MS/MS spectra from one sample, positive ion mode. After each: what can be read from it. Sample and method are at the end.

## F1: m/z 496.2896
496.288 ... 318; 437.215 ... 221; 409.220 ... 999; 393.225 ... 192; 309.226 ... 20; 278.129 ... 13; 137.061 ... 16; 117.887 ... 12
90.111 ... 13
Formula candidates: C30H42NO3S+ 0.12. Elutes at 260 s.

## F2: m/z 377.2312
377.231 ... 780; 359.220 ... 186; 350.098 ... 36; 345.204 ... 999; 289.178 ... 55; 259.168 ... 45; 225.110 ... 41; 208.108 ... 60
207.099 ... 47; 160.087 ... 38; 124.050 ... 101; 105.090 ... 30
Not annotated. Elutes at 261 s.

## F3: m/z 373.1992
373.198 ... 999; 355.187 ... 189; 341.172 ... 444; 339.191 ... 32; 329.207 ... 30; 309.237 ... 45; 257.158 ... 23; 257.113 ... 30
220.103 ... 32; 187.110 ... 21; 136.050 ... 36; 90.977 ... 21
Tentative composition C20H30NaO5+. (p = 0.89). Elutes at 261 s.
Peak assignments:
187.110: C11H16NaO+
341.172: C19H26NaO4+
355.187: C20H28NaO4+
373.198: C20H30NaO5+ (precursor)

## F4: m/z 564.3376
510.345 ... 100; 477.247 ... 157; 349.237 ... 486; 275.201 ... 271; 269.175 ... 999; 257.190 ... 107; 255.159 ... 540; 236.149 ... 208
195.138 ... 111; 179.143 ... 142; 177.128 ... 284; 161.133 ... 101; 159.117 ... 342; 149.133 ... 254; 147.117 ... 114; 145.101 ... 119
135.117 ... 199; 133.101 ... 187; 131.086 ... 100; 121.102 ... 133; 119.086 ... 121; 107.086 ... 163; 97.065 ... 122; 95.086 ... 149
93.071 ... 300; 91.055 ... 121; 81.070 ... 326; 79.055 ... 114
Composition C27H50NO11+; not identified further. A better scan would help confirm this. (p = 0.91). Elutes at 264 s.
Peak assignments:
79.055: C6H7+
81.070: C6H9+
91.055: C7H7+
93.071: C7H9+
95.086: C7H11+
97.065: C6H9O+
107.086: C8H11+
119.086: C9H11+
121.102: C9H13+
131.086: C10H11+
133.101: C10H13+
135.117: C10H15+
145.101: C11H13+
147.117: C11H15+
149.133: C11H17+
159.117: C12H15+
161.133: C12H17+
177.128: C12H17O+
179.143: C12H19O+
195.138: C12H19O2+
236.149: C10H22NO5+
255.159: C14H23O4+
257.190: C18H25O+
269.175: C15H25O4+
275.201: C18H27O2+

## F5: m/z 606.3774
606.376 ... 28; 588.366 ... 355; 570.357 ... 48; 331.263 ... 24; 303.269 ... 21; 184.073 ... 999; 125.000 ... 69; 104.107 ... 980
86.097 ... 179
Formula candidates: C30H57NO9P+ 0.78; C35H53NNaO6+ 0.09; C32H57KNO7+ 0.09. If right, neutral C30H56NO9P, [M+H]+. Under C30H57NO9P+: assigned ions: 588.366 C30H55NO8P+, 570.357 C30H53NO7P+, 184.073 C5H15NO4P+, 125.000 C2H6O4P+, 104.107 C5H14NO+, 86.097 C5H12N+. Elutes at 266 s.

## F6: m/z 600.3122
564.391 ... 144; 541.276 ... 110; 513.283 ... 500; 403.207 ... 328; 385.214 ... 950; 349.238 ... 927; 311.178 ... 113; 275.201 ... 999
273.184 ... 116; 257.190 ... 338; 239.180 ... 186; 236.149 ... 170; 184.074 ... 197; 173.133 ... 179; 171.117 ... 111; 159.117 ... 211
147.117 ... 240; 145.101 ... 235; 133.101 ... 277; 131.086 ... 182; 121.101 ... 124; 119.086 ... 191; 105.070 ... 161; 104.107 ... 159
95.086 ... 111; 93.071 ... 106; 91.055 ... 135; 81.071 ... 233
By mass alone: 173.133 C13H17+, 171.117 C13H15+, 159.117 C12H15+, 147.117 C11H15+, 145.101 C11H13+, 133.101 C10H13+, 131.086 C10H11+, 121.101 C9H13+, 119.086 C9H11+, 105.070 C8H9+, 104.107 C5H14NO+, 95.086 C7H11+, 93.071 C7H9+, 91.055 C7H7+, 81.071 C6H9+. Commonly read as 104.107 (choline), though other structures fit. Elutes at 268 s.

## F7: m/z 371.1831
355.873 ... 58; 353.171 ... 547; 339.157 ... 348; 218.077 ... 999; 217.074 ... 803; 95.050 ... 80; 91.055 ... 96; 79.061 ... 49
Composition C20H28NaO5+; not identified further. A better scan would help confirm this. Elutes at 269 s.

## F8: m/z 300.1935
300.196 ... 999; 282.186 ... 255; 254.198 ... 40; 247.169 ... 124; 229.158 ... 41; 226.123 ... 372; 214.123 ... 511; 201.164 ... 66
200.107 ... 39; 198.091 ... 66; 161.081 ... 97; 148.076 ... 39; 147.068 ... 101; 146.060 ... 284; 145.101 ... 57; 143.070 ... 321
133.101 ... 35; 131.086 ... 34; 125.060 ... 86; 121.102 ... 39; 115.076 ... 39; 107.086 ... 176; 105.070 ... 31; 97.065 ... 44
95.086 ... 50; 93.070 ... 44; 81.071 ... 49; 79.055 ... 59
Tentative composition C19H26NO2+. (p = 0.72). Elutes at 271 s.
Peak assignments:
79.055: C6H7+
81.071: C6H9+
93.070: C7H9+
95.086: C7H11+
97.065: C6H9O+
105.070: C8H9+
107.086: C8H11+
115.076: C6H11O2+
121.102: C9H13+
125.060: C7H9O2+
131.086: C10H11+
133.101: C10H13+
145.101: C11H13+
146.060: C9H8NO+
147.068: C9H9NO+•
148.076: C9H10NO+
198.091: C13H12NO+
200.107: C13H14NO+
201.164: C15H21+
214.123: C14H16NO+
226.123: C15H16NO+
229.158: C16H21O+
247.169: C16H23O2+
282.186: C19H24NO+
300.196: C19H26NO2+ (precursor)

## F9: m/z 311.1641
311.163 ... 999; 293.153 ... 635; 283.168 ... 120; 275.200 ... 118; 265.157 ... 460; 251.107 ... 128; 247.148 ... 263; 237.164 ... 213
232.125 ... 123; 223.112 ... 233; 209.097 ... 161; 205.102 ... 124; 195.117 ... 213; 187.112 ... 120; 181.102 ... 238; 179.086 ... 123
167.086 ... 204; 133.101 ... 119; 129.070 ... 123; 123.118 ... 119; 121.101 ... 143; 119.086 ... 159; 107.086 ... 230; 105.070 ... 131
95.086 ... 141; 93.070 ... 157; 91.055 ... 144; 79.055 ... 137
Composition C20H23O3+; not identified further. (p = 1.00). Elutes at 272 s.
Peak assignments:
79.055: C6H7+
91.055: C7H7+
93.070: C7H9+
95.086: C7H11+
105.070: C8H9+
107.086: C8H11+
119.086: C9H11+
121.101: C9H13+
123.118: C9H15+
129.070: C10H9+
133.101: C10H13+
167.086: C13H11+
179.086: C14H11+
181.102: C14H13+
187.112: C13H15O+
195.117: C15H15+
205.102: C16H13+
209.097: C15H13O+
223.112: C16H15O+
232.125: C18H16+•
237.164: C18H21+
247.148: C19H19+
251.107: C17H15O2+
311.163: C20H23O3+ (precursor)

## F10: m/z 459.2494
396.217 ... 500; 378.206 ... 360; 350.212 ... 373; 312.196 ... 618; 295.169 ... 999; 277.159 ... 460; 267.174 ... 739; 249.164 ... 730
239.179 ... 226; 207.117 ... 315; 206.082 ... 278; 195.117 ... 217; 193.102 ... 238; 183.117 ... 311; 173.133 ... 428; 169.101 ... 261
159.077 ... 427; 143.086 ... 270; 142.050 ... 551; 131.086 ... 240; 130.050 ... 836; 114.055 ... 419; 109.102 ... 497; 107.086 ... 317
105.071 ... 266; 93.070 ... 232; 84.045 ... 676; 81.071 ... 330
Tentative composition C25H35N2O6+. Another ion of the same compound would help confirm this. (p = 0.84). Elutes at 273 s.
Peak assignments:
81.071: C6H9+
84.045: C4H6NO+
93.070: C7H9+
105.071: C8H9+
107.086: C8H11+
109.102: C8H13+
114.055: C5H8NO2+
130.050: C5H8NO3+
131.086: C10H11+
142.050: C6H8NO3+
143.086: C11H11+
159.077: C6H11N2O3+
173.133: C13H17+
183.117: C14H15+
193.102: C15H13+
195.117: C15H15+
206.082: C11H12NO3+
207.117: C16H15+
239.179: C18H23+
249.164: C19H21+
267.174: C19H23O+
277.159: C20H21O+
295.169: C20H23O2+
312.196: C20H26NO2+
350.212: C23H28NO2+
378.206: C24H28NO3+
396.217: C24H30NO4+

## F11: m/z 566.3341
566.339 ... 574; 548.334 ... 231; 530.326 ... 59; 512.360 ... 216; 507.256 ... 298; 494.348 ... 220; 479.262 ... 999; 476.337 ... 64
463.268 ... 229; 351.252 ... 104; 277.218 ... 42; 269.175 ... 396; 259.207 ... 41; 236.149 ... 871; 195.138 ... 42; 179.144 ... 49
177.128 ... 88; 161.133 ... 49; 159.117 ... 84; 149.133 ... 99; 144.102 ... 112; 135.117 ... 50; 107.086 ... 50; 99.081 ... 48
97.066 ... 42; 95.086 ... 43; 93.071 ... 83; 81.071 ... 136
By mass alone: 159.117 C12H15+, 149.133 C11H17+, 144.102 C7H14NO2+, 107.086 C8H11+, 93.071 C7H9+, 81.071 C6H9+. Elutes at 273 s.

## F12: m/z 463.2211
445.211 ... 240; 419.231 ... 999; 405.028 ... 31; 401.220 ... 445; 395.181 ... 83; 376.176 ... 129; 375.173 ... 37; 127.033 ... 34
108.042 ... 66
Tentative composition C25H32N2NaO5+. Another ion of the same compound would help confirm this. (p = 0.88). Elutes at 273 s.
Peak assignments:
108.042: C4H7NNaO+
376.176: C21H25N2NaO3+•
401.220: C24H30N2NaO2+
419.231: C24H32N2NaO3+
445.211: C25H30N2NaO4+

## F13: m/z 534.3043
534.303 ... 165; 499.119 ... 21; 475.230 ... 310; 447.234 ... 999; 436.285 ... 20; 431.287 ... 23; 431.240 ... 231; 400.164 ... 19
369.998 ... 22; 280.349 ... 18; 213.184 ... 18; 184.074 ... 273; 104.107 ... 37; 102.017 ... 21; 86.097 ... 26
Tentative composition C27H45NNaO8+. Another ion of the same compound would help confirm this. Elutes at 275 s.

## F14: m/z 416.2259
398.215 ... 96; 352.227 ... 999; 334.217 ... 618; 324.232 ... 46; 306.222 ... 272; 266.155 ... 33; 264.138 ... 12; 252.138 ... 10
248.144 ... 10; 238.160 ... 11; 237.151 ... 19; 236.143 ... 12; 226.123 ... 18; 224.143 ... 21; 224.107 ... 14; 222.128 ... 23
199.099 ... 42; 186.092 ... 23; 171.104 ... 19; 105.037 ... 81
Formula candidates: C24H34NO3S+ 0.59. If right, neutral C24H33NO3S, [M+H]+. Under C24H34NO3S+: assigned ions: 398.215 C24H32NO2S+, 352.227 C23H30NO2+, 334.217 C23H28NO+, 306.222 C22H28N+, 105.037 C4H9OS+. Elutes at 276 s.

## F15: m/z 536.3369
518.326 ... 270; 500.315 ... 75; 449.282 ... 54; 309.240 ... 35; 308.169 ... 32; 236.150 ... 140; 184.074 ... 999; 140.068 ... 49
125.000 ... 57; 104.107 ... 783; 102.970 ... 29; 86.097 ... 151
Tentatively the lipid LPC 18:2;O (C26H50NO8P, [M+H]+). (p = 0.94). Elutes at 279 s.
Peak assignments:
86.097: C5H12N+
104.107: C5H14NO+
125.000: C2H6O4P+
184.074: C5H15NO4P+
236.150: C10H22NO5+
500.315: C26H47NO6P+
518.326: C26H49NO7P+

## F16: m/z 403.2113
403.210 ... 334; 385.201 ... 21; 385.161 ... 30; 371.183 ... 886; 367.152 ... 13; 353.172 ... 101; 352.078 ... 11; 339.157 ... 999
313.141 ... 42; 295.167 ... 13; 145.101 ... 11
Composition C23H31O6+; not identified further. A better scan would help confirm this. Elutes at 280 s.

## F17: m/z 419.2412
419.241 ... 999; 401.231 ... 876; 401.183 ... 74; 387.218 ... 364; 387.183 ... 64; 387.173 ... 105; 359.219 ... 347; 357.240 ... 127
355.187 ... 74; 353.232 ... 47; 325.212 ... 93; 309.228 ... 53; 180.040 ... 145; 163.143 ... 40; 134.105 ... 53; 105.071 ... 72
C22H36NaO6+; most likely C22H36O6 as [M+Na]+. No structure assigned. (p = 0.75). Elutes at 280 s.
Peak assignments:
105.071: C8H9+
309.228: C15H33O6+
357.240: C21H34NaO3+
401.231: C22H34NaO5+
419.241: C22H36NaO6+ (precursor)

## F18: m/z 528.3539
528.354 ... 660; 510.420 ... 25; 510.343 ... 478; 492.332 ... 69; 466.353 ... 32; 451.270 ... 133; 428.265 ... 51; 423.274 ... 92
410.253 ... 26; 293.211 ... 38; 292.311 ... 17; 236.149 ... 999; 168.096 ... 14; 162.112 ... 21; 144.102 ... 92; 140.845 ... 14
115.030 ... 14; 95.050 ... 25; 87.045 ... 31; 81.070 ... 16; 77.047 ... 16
Tentatively the lipid LDGTS 18:3;O2 (C28H49NO8, [M+H]+). (p = 0.73). Elutes at 282 s.
Peak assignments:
144.102: C7H14NO2+
236.149: C10H22NO5+
423.274: C24H39O6+
428.265: C22H38NO7+
451.270: C25H39O7+
492.332: C28H46NO6+
510.343: C28H48NO7+
528.354: C28H50NO8+ (precursor)

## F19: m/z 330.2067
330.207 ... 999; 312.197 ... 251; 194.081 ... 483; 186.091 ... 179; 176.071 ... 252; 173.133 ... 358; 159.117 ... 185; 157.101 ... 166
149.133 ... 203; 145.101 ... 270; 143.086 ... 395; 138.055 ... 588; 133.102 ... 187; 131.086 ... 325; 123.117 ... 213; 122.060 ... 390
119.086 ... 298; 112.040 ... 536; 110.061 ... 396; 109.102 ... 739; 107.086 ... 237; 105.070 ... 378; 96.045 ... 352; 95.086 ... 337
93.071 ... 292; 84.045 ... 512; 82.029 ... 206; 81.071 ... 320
[M+H]+ of C20H27NO3, probably Trilostane, CC12CCC3C(CCC45OC4C(O)=C(C#N)CC35C)C1CCC2O. (p = 0.80). Elutes at 284 s.
Chance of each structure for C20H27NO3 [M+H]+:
Trilostane, CC12CCC3C(CCC45OC4C(O)=C(C#N)CC35C)C1CCC2O: 0.80
none of these: 0.20
Peak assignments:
81.071: C6H9+
82.029: C4H4NO+
84.045: C4H6NO+
93.071: C7H9+
95.086: C7H11+
96.045: C5H6NO+
105.070: C8H9+
107.086: C8H11+
109.102: C8H13+
110.061: C6H8NO+
112.040: C5H6NO2+
119.086: C9H11+
122.060: C7H8NO+
123.117: C9H15+
131.086: C10H11+
133.102: C10H13+
138.055: C7H8NO2+
143.086: C11H11+
145.101: C11H13+
149.133: C11H17+
157.101: C12H13+
159.117: C12H15+
173.133: C13H17+
176.071: C10H10NO2+
186.091: C12H12NO+
194.081: C10H12NO3+
312.197: C20H26NO2+
330.207: C20H28NO3+ (precursor)

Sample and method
Organism: Stachytarpheta cayennensis
Instrument: Q Exactive
Method: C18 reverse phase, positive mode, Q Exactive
Latitude and longitude as deposited: 21.64 N, 158.07 W
Material: plant
Extract: methanol-water (4:1)
Data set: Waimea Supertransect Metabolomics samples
